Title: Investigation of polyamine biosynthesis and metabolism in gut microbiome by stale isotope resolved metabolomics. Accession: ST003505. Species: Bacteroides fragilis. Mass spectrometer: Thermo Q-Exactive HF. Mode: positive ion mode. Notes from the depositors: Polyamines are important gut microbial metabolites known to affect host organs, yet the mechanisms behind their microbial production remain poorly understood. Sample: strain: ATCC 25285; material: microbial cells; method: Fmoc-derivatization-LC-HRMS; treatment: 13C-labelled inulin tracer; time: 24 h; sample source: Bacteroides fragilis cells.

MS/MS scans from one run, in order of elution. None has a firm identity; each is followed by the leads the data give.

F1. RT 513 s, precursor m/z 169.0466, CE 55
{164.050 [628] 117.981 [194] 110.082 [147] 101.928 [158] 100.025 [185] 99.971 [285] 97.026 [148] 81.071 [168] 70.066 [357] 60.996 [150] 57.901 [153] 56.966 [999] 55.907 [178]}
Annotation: No formula scored well. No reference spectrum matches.

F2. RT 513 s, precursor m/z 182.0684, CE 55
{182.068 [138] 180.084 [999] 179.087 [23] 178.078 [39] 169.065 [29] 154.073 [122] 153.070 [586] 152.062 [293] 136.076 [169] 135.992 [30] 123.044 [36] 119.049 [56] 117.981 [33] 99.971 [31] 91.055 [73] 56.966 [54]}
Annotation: Tentative composition C13H9O+. What was isolated is the M+1 isotope of that ion. The spectrum may be mixed.

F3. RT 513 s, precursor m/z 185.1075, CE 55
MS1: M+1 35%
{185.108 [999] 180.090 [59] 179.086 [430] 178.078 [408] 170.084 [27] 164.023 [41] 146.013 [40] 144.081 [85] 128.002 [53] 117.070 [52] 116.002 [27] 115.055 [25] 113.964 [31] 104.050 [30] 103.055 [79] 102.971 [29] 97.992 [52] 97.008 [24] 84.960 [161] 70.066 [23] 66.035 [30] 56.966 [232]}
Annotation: Low-mass fragments fit 117.070 C9H9+, 115.055 C9H7+, 104.050 C7H6N+, 103.055 C8H7+, 70.066 C4H8N+, 66.035 C4H4N+. No formula scored well. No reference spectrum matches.

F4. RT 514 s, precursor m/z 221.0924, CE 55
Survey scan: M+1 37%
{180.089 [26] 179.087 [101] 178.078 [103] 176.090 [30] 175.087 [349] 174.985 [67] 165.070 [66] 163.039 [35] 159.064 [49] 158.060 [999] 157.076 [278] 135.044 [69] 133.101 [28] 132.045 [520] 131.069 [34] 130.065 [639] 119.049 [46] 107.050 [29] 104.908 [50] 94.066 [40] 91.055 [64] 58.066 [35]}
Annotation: Neutral losses: CH2O2 to 175.087, CH2O2 + H2O to 157.076. Low-mass fragments fit 132.045 C8H6NO+, 130.065 C9H8N+, 91.055 C7H7+. Possible markers: 130.065 (indole methylene). No formula scored well. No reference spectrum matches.

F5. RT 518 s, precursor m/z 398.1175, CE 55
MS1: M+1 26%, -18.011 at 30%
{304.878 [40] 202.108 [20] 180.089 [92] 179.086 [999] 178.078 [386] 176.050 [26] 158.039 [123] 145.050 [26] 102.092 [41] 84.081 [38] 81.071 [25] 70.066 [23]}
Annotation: Candidate ion formulas, none certain: C20H20N3O4S+ (score 0.34, explains 79%). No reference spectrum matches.

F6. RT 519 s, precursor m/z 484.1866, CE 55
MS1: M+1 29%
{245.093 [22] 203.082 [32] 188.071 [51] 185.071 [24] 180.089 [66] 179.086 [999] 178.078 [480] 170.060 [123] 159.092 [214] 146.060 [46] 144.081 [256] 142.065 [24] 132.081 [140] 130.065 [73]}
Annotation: Tentative composition C28H26N3O5+. Class: Fluorenes. Confidence 0.90.
Assigned peaks: 130.065 = C9H8N+ | 132.081 = C9H10N+ | 144.081 = C10H10N+ | 146.060 = C9H8NO+ | 159.092 = C10H11N2+ | 170.060 = C11H8NO+ | 178.078 = C14H10+• | 179.086 = C14H11+ | 188.071 = C11H10NO2+

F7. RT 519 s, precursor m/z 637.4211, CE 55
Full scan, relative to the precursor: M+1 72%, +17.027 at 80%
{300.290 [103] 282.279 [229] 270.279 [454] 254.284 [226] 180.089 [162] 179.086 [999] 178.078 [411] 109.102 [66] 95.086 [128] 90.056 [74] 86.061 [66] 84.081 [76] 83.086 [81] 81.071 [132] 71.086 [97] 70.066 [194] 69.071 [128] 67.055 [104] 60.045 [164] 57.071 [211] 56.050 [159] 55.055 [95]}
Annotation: Tentative composition C38H57N2O6+. Confidence 0.52.
Assigned peaks: 55.055 = C4H7+ | 56.050 = C3H6N+ | 57.071 = C4H9+ | 60.045 = C2H6NO+ | 67.055 = C5H7+ | 69.071 = C5H9+ | 70.066 = C4H8N+ | 71.086 = C5H11+ | 81.071 = C6H9+ | 83.086 = C6H11+ | 84.081 = C5H10N+ | 86.061 = C4H8NO+ | 90.056 = C3H8NO2+ | 95.086 = C7H11+ | 109.102 = C8H13+ | 178.078 = C14H10+• | 179.086 = C14H11+ | 300.290 = C18H38NO2+

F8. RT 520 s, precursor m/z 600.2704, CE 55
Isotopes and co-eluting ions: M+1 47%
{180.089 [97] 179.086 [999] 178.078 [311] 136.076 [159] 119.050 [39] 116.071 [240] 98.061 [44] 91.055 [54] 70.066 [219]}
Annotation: Tentative composition C34H38N3O7+. Confidence 0.79.
Assigned peaks: 70.066 = C4H8N+ | 91.055 = C7H7+ | 98.061 = C5H8NO+ | 116.071 = C5H10NO2+ | 136.076 = C8H10NO+ | 178.078 = C14H10+• | 179.086 = C14H11+

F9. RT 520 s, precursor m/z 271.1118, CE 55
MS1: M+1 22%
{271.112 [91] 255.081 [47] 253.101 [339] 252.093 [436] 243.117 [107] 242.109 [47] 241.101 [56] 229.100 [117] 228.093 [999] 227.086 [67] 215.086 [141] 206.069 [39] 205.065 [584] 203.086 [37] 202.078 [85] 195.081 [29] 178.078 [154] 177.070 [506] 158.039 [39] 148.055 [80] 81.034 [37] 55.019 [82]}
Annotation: Tentative composition C20H15O+. Confidence 0.63.
Assigned peaks: 55.019 = C3H3O+ | 177.070 = C14H9+ | 178.078 = C14H10+• | 205.065 = C15H9O+ | 215.086 = C17H11+ | 227.086 = C18H11+ | 228.093 = C18H12+• | 255.081 = C19H11O+ | 271.112 = C20H15O+ (precursor)

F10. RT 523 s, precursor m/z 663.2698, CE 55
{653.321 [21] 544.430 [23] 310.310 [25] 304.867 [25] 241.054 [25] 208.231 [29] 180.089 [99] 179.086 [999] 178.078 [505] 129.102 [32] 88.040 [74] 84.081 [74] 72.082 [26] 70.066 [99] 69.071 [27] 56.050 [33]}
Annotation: Low-mass fragments fit 88.040 C3H6NO2+, 84.081 C5H10N+, 70.066 C4H8N+. No formula scored well. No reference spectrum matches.

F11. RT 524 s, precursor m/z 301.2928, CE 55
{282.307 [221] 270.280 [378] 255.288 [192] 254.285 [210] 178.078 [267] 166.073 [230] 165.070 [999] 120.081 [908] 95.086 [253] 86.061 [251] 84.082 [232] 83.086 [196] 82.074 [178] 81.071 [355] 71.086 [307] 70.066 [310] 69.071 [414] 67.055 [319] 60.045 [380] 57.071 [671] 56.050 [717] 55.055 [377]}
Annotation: Neutral losses: CH2O2 to 255.288. Low-mass fragments fit 95.086 C7H11+, 86.061 C4H8NO+, 84.082 C5H10N+, 83.086 C6H11+, 81.071 C6H9+, 71.086 C5H11+, 69.071 C5H9+, 67.055 C5H7+. Possible markers: 84.082 (lysine or pipecolate immonium). No formula scored well. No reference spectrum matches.

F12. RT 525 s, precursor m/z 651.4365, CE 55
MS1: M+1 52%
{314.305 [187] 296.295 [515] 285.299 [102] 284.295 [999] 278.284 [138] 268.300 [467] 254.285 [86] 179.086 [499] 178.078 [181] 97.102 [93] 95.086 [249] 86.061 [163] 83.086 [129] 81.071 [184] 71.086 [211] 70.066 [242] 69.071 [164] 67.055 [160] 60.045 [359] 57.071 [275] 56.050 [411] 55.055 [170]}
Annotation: Low-mass fragments fit 97.102 C7H13+, 95.086 C7H11+, 86.061 C4H8NO+, 83.086 C6H11+, 81.071 C6H9+, 71.086 C5H11+, 70.066 C4H8N+, 69.071 C5H9+, 67.055 C5H7+. Possible markers: 70.066 (proline immonium). No formula scored well. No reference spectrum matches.

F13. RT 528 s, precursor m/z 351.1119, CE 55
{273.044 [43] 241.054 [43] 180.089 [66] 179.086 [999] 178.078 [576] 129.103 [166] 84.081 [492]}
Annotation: Low-mass fragments fit 129.103 C6H13N2O+, 84.081 C5H10N+. Possible markers: 84.081 (lysine or pipecolate immonium). Candidate ion formulas, none certain: C15H19N4O4S+ (score 0.48, explains 80%). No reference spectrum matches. The spectrum may be mixed.

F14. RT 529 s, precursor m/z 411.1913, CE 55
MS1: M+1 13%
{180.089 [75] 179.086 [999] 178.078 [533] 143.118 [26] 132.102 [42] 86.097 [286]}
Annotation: [M+H]+ of C23H26N2O5; a weak lead is CC(C)CC(NC(=O)CNC(=O)OCC1c2ccccc2-c2ccccc21)C(=O)O or something close to it. Confidence 0.51.
Assigned peaks: 86.097 = C5H12N+ | 132.102 = C6H14NO2+ | 178.078 = C14H10+• | 179.086 = C14H11+

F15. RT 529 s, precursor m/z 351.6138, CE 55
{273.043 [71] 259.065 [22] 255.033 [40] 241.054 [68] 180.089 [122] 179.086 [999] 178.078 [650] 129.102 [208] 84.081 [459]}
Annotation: Low-mass fragments fit 129.102 C6H13N2O+, 84.081 C5H10N+. Possible markers: 84.081 (lysine or pipecolate immonium). No formula scored well. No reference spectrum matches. The spectrum may be mixed.

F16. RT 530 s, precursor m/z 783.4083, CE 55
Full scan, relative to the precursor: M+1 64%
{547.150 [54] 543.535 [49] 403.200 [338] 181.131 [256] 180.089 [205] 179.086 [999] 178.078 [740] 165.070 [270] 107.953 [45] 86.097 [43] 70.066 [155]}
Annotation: Tentative composition C46H56N4NaO6+. This ion alone may not settle the call. Confidence 0.67.
Assigned peaks: 70.066 = C4H8N+ | 86.097 = C5H12N+ | 165.070 = C13H9+ | 178.078 = C14H10+• | 179.086 = C14H11+

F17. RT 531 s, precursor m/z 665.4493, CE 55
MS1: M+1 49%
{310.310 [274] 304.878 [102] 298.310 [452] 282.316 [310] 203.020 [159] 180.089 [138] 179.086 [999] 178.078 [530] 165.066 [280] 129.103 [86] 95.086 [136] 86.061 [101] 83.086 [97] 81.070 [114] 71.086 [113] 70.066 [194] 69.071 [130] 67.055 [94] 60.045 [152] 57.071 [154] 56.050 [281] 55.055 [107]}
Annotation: Low-mass fragments fit 129.103 C6H13N2O+, 95.086 C7H11+, 86.061 C4H8NO+, 83.086 C6H11+, 81.070 C6H9+, 70.066 C4H8N+, 69.071 C5H9+. Possible markers: 70.066 (proline immonium). No formula scored well. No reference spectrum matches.

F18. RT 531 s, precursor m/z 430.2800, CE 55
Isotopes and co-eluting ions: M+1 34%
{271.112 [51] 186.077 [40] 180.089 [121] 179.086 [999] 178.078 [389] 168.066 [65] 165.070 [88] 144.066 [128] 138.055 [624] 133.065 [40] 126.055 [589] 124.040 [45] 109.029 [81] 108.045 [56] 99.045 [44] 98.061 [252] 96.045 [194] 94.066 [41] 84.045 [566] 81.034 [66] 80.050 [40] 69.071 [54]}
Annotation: Tentative composition C22H40NO7+. Confidence 0.88.
Assigned peaks: 69.071 = C5H9+ | 80.050 = C5H6N+ | 81.034 = C5H5O+ | 84.045 = C4H6NO+ | 94.066 = C6H8N+ | 96.045 = C5H6NO+ | 98.061 = C5H8NO+ | 99.045 = C5H7O2+ | 108.045 = C6H6NO+ | 109.029 = C6H5O2+ | 124.040 = C6H6NO2+ | 126.055 = C6H8NO2+ | 133.065 = C9H9O+ | 138.055 = C7H8NO2+ | 144.066 = C6H10NO3+ | 165.070 = C13H9+ | 168.066 = C8H10NO3+ | 178.078 = C14H10+• | 179.086 = C14H11+

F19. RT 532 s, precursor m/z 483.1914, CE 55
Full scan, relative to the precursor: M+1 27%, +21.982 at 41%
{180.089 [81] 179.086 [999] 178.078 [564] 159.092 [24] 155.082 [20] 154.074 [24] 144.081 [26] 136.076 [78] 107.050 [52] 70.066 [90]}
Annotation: Tentative composition C29H27N2O5+. Confidence 0.85.
Assigned peaks: 70.066 = C4H8N+ | 107.050 = C7H7O+ | 136.076 = C8H10NO+ | 178.078 = C14H10+• | 179.086 = C14H11+

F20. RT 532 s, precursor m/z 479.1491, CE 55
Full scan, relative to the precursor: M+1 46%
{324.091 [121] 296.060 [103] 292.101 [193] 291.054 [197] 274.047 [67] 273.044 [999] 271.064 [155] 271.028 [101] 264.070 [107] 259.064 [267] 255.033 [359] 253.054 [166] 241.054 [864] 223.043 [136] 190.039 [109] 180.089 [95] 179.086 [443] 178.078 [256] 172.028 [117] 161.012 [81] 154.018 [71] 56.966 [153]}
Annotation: Reads as calcium adduct ion (CaC18H33NO9S+). Confidence 0.52.

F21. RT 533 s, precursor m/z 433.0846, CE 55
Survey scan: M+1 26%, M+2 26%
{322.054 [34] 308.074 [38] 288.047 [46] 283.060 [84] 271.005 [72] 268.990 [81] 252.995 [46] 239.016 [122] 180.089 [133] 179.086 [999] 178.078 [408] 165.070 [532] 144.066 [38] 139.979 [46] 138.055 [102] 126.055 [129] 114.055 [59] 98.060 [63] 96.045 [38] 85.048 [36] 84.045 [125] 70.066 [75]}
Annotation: Low-mass fragments fit 138.055 C7H8NO2+, 126.055 C6H8NO2+, 114.055 C5H8NO2+, 98.060 C5H8NO+, 84.045 C4H6NO+, 70.066 C4H8N+. No formula scored well. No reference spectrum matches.

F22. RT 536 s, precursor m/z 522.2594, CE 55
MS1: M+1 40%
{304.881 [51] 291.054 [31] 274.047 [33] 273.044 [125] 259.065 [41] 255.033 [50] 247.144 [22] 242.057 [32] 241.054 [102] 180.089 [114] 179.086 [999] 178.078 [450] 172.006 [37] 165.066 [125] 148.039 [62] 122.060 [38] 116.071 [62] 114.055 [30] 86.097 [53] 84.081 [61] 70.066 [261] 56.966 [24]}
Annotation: Low-mass fragments fit 116.071 C5H10NO2+, 86.097 C5H12N+, 84.081 C5H10N+, 70.066 C4H8N+. Possible markers: 70.066 (proline immonium). No formula scored well. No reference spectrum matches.
